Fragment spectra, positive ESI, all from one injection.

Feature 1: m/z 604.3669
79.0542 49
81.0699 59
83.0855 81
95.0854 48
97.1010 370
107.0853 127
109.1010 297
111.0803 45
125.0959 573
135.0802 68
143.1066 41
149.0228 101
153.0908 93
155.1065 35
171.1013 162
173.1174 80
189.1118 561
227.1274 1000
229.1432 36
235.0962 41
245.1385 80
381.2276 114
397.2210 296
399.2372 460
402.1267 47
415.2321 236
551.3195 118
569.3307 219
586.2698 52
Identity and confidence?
Ion formula probably C30H54NO11+. Retention 5.6 min.
Peak formulas, by exact mass: 79.0542: C6H7+; 81.0699: C6H9+; 83.0855: C6H11+; 95.0854: C7H11+; 97.1010: C7H13+; 107.0853: C8H11+; 109.1010: C8H13+; 111.0803: C7H11O+; 125.0959: C8H13O+; 135.0802: C9H11O+; 143.1066: C8H15O2+; 149.0228: C8H5O3+; 153.0908: C9H13O2+; 171.1013: C9H15O3+; 173.1174: C9H17O3+; 189.1118: C9H17O4+; 227.1274: C12H19O4+; 235.0962: C13H15O4+; 245.1385: C12H21O5+; 381.2276: C21H33O6+; 397.2210: C21H33O7+; 399.2372: C21H35O7+; 415.2321: C21H35O8+; 551.3195: C30H47O9+ (loss of 2 H2O + NH3); 569.3307: C30H49O10+ (loss of H2O + NH3)

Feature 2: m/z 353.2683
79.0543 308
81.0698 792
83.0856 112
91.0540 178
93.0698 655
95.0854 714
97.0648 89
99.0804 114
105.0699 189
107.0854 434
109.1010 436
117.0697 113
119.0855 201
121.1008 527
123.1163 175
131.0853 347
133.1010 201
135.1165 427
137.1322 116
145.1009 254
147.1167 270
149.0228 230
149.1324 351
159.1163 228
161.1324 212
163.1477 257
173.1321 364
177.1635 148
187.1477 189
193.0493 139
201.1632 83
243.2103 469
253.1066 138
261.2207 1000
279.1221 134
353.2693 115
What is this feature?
A weak lead: MG 18:3, C21H36O4, [M+H]+. (p = 0.56). Retention 5.5 min.
Peak formulas, by exact mass: 79.0543: C6H7+; 81.0698: C6H9+; 83.0856: C6H11+; 91.0540: C7H7+; 93.0698: C7H9+; 95.0854: C7H11+; 97.0648: C6H9O+; 99.0804: C6H11O+; 105.0699: C8H9+; 107.0854: C8H11+; 109.1010: C8H13+; 117.0697: C9H9+; 119.0855: C9H11+; 121.1008: C9H13+; 123.1163: C9H15+; 131.0853: C10H11+; 133.1010: C10H13+; 135.1165: C10H15+; 137.1322: C10H17+; 145.1009: C11H13+; 147.1167: C11H15+; 149.1324: C11H17+; 159.1163: C12H15+; 161.1324: C12H17+; 163.1477: C12H19+; 173.1321: C13H17+; 177.1635: C13H21+; 187.1477: C14H19+; 243.2103: C18H27+; 261.2207: C18H29O+ (loss of C3H8O3); 353.2693: precursor

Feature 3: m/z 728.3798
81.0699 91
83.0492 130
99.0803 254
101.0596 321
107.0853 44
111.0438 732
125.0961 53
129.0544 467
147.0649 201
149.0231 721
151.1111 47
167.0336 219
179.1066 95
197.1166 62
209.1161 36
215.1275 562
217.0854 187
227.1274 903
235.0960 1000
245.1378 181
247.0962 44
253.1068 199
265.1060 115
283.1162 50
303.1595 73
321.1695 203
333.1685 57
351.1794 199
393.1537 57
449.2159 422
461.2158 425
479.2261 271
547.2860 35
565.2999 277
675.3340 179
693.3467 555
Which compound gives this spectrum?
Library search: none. No confident formula. By mass alone: 147.0649 C6H11O4+, 129.0544 C6H9O3+, 125.0961 C8H13O+, 111.0438 C6H7O2+, 101.0596 C5H9O2+, 99.0803 C6H11O+, 83.0492 C5H7O+, 81.0699 C6H9+. Retention 5.5 min.

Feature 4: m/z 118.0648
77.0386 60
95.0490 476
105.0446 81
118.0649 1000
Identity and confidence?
Ion formula probably C8H8N+. Retention 5.4 min.

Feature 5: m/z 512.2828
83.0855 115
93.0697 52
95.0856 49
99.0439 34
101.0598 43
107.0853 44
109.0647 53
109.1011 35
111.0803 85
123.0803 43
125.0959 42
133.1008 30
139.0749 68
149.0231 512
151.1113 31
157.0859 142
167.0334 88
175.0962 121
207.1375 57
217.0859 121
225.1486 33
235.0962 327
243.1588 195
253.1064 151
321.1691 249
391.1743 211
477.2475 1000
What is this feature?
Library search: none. Candidate ion formulas, none certain: C26H42NO9+ (94% of fragment height). By mass alone: 157.0859 C8H13O3+, 111.0803 C7H11O+, 109.0647 C7H9O+, 93.0697 C7H9+, 83.0855 C6H11+. Retention 5.5 min.

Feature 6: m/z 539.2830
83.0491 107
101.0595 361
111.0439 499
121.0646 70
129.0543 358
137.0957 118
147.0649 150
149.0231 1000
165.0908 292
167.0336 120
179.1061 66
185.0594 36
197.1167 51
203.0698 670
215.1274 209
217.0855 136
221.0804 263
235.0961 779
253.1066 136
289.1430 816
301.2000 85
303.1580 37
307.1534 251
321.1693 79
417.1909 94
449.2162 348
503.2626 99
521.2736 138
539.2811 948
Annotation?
Ion formula probably C28H43O10+. This ion alone may not settle the call. (p = 0.77). Retention 5.5 min.
Peak formulas, by exact mass: 83.0491: C5H7O+; 101.0595: C5H9O2+; 111.0439: C6H7O2+; 121.0646: C8H9O+; 129.0543: C6H9O3+; 137.0957: C9H13O+; 147.0649: C6H11O4+; 149.0231: C8H5O3+; 165.0908: C10H13O2+; 167.0336: C8H7O4+; 179.1061: C11H15O2+; 197.1167: C11H17O3+; 203.0698: C12H11O3+; 215.1274: C11H19O4+; 217.0855: C13H13O3+; 221.0804: C12H13O4+; 235.0961: C13H15O4+; 253.1066: C13H17O5+; 289.1430: C17H21O4+; 301.2000: C16H29O5+; 307.1534: C17H23O5+; 321.1693: C18H25O5+; 449.2162: C24H33O8+ (loss of C4H10O2); 503.2626: C28H39O8+ (loss of 2 H2O); 521.2736: C28H41O9+ (loss of H2O); 539.2811: precursor

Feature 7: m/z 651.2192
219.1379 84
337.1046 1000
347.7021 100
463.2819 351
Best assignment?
Ion formula probably C36H36NaO10+. (p = 0.60). Retention 5.4 min.
Peak formulas, by exact mass: 219.1379: C14H19O2+; 337.1046: C18H18NaO5+

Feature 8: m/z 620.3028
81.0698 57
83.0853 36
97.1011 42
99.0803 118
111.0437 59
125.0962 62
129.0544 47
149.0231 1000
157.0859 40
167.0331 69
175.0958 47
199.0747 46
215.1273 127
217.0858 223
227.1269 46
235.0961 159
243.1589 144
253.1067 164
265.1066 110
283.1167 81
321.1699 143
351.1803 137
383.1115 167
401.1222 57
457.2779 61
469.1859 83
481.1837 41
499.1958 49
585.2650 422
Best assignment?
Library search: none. No confident formula. Precursor loses H2O + NH3 to 585.2650. By mass alone: 125.0962 C8H13O+, 111.0437 C6H7O2+, 99.0803 C6H11O+, 81.0698 C6H9+. Retention 5.5 min.

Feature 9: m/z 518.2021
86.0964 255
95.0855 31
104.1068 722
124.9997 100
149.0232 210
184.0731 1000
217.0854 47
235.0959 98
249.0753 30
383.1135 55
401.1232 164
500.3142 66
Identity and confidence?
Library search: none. Candidate ion formulas, none certain: C26H32NO10+ (88% of fragment height). If C26H32NO10+: assigned ions: 401.1232 C21H21O8+, 235.0959 C13H15O4+, 217.0854 C13H13O3+, 149.0232 C8H5O3+. Retention 5.3 min.

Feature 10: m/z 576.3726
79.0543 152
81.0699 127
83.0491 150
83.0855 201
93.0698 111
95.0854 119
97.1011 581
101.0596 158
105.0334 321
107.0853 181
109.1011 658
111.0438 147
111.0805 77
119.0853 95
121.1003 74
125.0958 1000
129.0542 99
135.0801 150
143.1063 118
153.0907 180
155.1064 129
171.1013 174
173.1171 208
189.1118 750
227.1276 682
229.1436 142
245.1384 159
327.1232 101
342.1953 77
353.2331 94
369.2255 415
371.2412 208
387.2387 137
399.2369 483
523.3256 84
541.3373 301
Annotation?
Ion formula probably C29H54NO10+. Retention 5.5 min.
Peak formulas, by exact mass: 79.0543: C6H7+; 81.0699: C6H9+; 83.0491: C5H7O+; 83.0855: C6H11+; 93.0698: C7H9+; 95.0854: C7H11+; 97.1011: C7H13+; 101.0596: C5H9O2+; 105.0334: C7H5O+; 107.0853: C8H11+; 109.1011: C8H13+; 111.0438: C6H7O2+; 111.0805: C7H11O+; 119.0853: C9H11+; 121.1003: C9H13+; 125.0958: C8H13O+; 129.0542: C6H9O3+; 135.0801: C9H11O+; 143.1063: C8H15O2+; 153.0907: C9H13O2+; 155.1064: C9H15O2+; 171.1013: C9H15O3+; 173.1171: C9H17O3+; 189.1118: C9H17O4+; 227.1276: C12H19O4+; 229.1436: C12H21O4+; 245.1384: C12H21O5+; 369.2255: C20H33O6+; 371.2412: C20H35O6+; 399.2369: C21H35O7+; 523.3256: C29H47O8+ (loss of 2 H2O + NH3); 541.3373: C29H49O9+ (loss of H2O + NH3)

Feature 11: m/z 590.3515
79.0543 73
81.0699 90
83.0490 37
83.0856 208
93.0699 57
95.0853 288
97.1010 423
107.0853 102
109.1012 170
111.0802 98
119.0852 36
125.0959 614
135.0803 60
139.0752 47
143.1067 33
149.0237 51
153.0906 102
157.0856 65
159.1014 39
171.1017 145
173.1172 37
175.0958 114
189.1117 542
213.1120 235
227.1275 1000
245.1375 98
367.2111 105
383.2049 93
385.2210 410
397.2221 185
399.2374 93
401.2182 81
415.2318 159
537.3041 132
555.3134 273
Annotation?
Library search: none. Candidate ion formulas, none certain: C29H52NO11+ (100% of fragment height). Precursor loses H2O + NH3 to 555.3134. By mass alone: 171.1017 C9H15O3+, 157.0856 C8H13O3+, 135.0803 C9H11O+, 125.0959 C8H13O+, 111.0802 C7H11O+, 109.1012 C8H13+, 107.0853 C8H11+, 97.1010 C7H13+, 95.0853 C7H11+, 93.0699 C7H9+, 83.0856 C6H11+, 81.0699 C6H9+, 79.0543 C6H7+. Retention 5.4 min.

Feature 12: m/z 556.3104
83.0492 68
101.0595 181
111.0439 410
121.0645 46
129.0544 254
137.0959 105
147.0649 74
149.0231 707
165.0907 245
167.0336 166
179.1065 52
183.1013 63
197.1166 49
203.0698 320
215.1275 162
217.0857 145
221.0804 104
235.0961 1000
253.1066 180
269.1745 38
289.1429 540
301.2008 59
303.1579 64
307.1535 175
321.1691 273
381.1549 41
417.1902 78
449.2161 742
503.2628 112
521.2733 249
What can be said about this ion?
C28H46NO10+; most likely C28H42O10 as [M+NH4]+. No structure assigned. (p = 0.77). Retention 5.5 min.
Peak formulas, by exact mass: 83.0492: C5H7O+; 101.0595: C5H9O2+; 111.0439: C6H7O2+; 121.0645: C8H9O+; 129.0544: C6H9O3+; 137.0959: C9H13O+; 147.0649: C6H11O4+; 149.0231: C8H5O3+; 165.0907: C10H13O2+; 167.0336: C8H7O4+; 179.1065: C11H15O2+; 183.1013: C10H15O3+; 197.1166: C11H17O3+; 203.0698: C12H11O3+; 215.1275: C11H19O4+; 217.0857: C13H13O3+; 221.0804: C12H13O4+; 235.0961: C13H15O4+; 253.1066: C13H17O5+; 289.1429: C17H21O4+; 301.2008: C16H29O5+; 303.1579: C18H23O4+; 307.1535: C17H23O5+; 321.1691: C18H25O5+; 381.1549: C19H25O8+; 503.2628: C28H39O8+ (loss of 2 H2O + NH3); 521.2733: C28H41O9+ (loss of H2O + NH3)

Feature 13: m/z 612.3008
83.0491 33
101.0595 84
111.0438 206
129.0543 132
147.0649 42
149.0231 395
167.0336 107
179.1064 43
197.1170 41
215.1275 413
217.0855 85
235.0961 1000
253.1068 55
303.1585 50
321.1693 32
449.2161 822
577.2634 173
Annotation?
Ion formula probably C30H46NO12+. (p = 0.67). Retention 5.4 min.
Peak formulas, by exact mass: 101.0595: C5H9O2+; 111.0438: C6H7O2+; 129.0543: C6H9O3+; 147.0649: C6H11O4+; 149.0231: C8H5O3+; 167.0336: C8H7O4+; 179.1064: C11H15O2+; 197.1170: C11H17O3+; 215.1275: C11H19O4+; 217.0855: C13H13O3+; 235.0961: C13H15O4+; 253.1068: C13H17O5+; 303.1585: C18H23O4+; 449.2161: C24H33O8+; 577.2634: C30H41O11+ (loss of H2O + NH3)

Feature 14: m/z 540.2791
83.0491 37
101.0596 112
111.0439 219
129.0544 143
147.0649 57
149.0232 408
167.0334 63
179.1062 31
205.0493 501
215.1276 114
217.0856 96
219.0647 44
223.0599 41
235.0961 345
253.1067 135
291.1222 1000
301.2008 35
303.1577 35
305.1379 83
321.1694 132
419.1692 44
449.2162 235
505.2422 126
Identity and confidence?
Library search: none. Candidate ion formulas, none certain: C27H42NO10+ (97% of fragment height). If right, neutral C27H38O10, [M+NH4]+. If C27H42NO10+: fragments: 505.2422 C27H37O9+, 449.2162 C24H33O8+, 321.1694 C18H25O5+, 305.1379 C17H21O5+, 291.1222 C16H19O5+, 253.1067 C13H17O5+, 235.0961 C13H15O4+, 223.0599 C11H11O5+, 219.0647 C12H11O4+, 217.0856 C13H13O3+, 215.1276 C11H19O4+, 205.0493 C11H9O4+, 167.0334 C8H7O4+, 149.0232 C8H5O3+, 147.0649 C6H11O4+, 129.0544 C6H9O3+, 111.0439 C6H7O2+, 101.0596 C5H9O2+. Precursor loses H2O + NH3 to 505.2422, C3H9NO2 to 449.2162. Retention 5.5 min.

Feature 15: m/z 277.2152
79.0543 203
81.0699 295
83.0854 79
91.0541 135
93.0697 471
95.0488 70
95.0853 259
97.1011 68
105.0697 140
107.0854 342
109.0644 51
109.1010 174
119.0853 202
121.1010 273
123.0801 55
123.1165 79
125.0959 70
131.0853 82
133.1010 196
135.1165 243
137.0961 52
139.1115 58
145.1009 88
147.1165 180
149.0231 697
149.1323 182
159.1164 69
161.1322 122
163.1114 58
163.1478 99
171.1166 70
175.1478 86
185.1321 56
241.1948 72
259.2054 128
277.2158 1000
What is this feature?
The ion is C18H29O2+. (p = 1.00). Retention 5.3 min.
Peak formulas, by exact mass: 79.0543: C6H7+; 81.0699: C6H9+; 83.0854: C6H11+; 91.0541: C7H7+; 93.0697: C7H9+; 95.0488: C6H7O+; 95.0853: C7H11+; 97.1011: C7H13+; 105.0697: C8H9+; 107.0854: C8H11+; 109.0644: C7H9O+; 109.1010: C8H13+; 119.0853: C9H11+; 121.1010: C9H13+; 123.0801: C8H11O+; 123.1165: C9H15+; 125.0959: C8H13O+; 131.0853: C10H11+; 133.1010: C10H13+; 135.1165: C10H15+; 137.0961: C9H13O+; 139.1115: C9H15O+; 145.1009: C11H13+; 147.1165: C11H15+; 149.1323: C11H17+; 159.1164: C12H15+; 161.1322: C12H17+; 163.1114: C11H15O+; 163.1478: C12H19+; 175.1478: C13H19+; 241.1948: C18H25+ (loss of 2 H2O); 259.2054: C18H27O+ (loss of H2O); 277.2158: precursor

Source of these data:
Organism listed for the study: Homo sapiens
MS platform: Q Exactive
Study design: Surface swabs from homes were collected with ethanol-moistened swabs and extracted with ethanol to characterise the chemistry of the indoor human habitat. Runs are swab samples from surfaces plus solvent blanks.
Extract: ethanol
Material: surface swab
Setting: house
Project: Homechem LCMS data
